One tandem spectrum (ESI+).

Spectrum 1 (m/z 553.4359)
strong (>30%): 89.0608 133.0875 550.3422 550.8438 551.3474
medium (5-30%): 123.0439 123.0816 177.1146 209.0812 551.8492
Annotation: Low-mass fragments fit 123.0816 C8H11O+, 89.0608 C4H9O2+. No formula scored well. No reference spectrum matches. RT 443 s.

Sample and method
Organism or sample type: Homo sapiens
Instrument: maXis
This injection: material: infant stool; method: C18 RP-UHPLC, positive mode, Bruker maXis; clinical group: preterm infant
Title: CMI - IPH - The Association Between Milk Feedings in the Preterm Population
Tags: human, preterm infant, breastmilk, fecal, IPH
